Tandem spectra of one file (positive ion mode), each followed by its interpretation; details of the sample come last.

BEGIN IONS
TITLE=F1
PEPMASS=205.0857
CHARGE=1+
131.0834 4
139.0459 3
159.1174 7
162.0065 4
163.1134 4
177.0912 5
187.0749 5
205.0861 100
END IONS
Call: Tentative composition C12H13O3+. This scan alone may not settle the call. RT 1000 s.

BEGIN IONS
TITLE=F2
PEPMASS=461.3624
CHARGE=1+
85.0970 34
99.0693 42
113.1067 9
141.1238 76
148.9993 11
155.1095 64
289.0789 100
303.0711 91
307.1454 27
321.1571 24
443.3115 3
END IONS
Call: Tentative composition C29H49O4+. This scan alone may not settle the call. Much of the strong signal is not assigned to this ion. RT 1011 s.

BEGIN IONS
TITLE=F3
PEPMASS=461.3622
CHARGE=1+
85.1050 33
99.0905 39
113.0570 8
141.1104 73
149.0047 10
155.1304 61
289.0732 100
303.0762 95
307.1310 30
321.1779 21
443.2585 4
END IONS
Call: Composition C29H49O4+; not identified further. This scan alone may not settle the call. Much of the strong signal is not assigned to this ion. RT 1000 s.

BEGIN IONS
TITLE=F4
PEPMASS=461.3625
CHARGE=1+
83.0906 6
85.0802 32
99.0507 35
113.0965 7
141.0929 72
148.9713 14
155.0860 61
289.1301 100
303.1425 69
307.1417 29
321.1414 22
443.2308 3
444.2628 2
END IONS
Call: Tentative composition C29H49O4+. This scan alone may not settle the call. Much of the strong signal is not assigned to this ion. RT 1023 s.

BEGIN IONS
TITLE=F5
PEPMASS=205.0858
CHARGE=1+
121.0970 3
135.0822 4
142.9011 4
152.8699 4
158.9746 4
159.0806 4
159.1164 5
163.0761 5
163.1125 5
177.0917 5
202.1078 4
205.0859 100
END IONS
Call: Composition C12H13O3+; not identified further. RT 1011 s.

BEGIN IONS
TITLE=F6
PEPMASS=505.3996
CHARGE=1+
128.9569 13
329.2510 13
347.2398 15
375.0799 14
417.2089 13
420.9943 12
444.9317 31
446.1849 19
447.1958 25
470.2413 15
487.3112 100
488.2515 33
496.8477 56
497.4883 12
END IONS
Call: Tentative composition C30H53N2O4+. This scan alone may not settle the call. Much of the strong signal is not assigned to this ion. RT 1005 s.

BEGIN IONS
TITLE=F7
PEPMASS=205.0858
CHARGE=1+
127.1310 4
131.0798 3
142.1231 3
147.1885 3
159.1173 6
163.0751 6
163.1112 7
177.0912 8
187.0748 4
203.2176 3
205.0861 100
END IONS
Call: Tentative composition C12H13O3+. RT 1023 s.

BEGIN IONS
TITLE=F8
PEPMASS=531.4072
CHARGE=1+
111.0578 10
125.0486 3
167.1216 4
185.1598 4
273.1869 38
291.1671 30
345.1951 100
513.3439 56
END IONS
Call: Tentative composition C30H59O5S+. This scan alone may not settle the call. Much of the strong signal is not assigned to this ion. RT 997 s.

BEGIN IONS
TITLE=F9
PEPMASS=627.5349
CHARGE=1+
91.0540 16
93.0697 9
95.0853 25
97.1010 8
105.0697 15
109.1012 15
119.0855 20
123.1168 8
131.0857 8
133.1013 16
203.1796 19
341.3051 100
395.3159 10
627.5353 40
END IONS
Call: Tentative composition C41H71O4+. RT 1019 s.
Peak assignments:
  91.0540 C7H7+
  93.0697 C7H9+
  95.0853 C7H11+
  97.1010 C7H13+
  105.0697 C8H9+
  109.1012 C8H13+
  119.0855 C9H11+
  123.1168 C9H15+
  131.0857 C10H11+
  133.1013 C10H13+
  203.1796 C15H23+
  341.3051 C21H41O3+
  395.3159 C24H43O4+
  627.5353 C41H71O4+ (precursor)

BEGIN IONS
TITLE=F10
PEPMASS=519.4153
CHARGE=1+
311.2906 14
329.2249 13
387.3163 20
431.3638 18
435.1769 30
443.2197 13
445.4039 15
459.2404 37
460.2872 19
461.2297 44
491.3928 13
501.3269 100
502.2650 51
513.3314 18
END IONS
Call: Tentative composition C31H55N2O4+. This scan alone may not settle the call. Much of the strong signal is not assigned to this ion. RT 1026 s.

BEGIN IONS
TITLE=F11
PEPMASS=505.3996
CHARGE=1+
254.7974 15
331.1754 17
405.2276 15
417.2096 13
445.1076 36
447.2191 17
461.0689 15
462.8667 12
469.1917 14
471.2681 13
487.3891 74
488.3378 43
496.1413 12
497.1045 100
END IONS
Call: Tentative composition C30H53N2O4+. This scan alone may not settle the call. Much of the strong signal is not assigned to this ion. RT 1015 s.

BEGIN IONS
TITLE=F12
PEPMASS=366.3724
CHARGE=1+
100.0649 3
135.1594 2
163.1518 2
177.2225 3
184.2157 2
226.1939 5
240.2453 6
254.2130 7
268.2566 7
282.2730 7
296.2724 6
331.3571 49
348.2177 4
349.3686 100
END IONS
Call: Tentative composition C24H48NO+. RT 991 s.

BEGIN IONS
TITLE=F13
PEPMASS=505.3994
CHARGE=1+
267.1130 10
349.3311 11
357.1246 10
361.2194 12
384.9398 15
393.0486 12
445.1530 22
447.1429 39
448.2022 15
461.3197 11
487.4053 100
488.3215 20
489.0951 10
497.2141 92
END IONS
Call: Tentative composition C30H53N2O4+. This scan alone may not settle the call. Much of the strong signal is not assigned to this ion. RT 994 s.

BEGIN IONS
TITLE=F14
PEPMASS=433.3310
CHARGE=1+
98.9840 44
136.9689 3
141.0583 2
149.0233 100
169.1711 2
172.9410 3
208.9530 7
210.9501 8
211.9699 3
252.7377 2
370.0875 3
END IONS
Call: Tentative composition C27H45O4+. RT 1020 s.
Peak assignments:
  149.0233 C8H5O3+
Possible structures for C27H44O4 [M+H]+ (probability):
  2-O-decyl 1-O-nonyl benzene-1,2-dicarboxylate, CCCCCCCCCCOC(=O)c1ccccc1C(=O)OCCCCCCCCC (16%)
  other (84%)

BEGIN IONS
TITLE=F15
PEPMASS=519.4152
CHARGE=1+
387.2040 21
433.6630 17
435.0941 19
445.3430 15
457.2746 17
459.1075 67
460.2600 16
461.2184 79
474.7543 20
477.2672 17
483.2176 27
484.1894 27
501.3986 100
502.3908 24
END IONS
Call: Tentative composition C31H55N2O4+. Much of the strong signal is not assigned to this ion. RT 1013 s.

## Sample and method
Source: Homo sapiens
Instrument: LTQ Velos ETD
Study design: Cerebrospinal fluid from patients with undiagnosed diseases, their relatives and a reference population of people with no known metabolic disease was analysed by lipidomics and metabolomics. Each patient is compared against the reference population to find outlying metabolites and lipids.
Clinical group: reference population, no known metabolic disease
Material: cerebrospinal fluid
Method: LC-MS/MS lipidomics, positive mode
Title: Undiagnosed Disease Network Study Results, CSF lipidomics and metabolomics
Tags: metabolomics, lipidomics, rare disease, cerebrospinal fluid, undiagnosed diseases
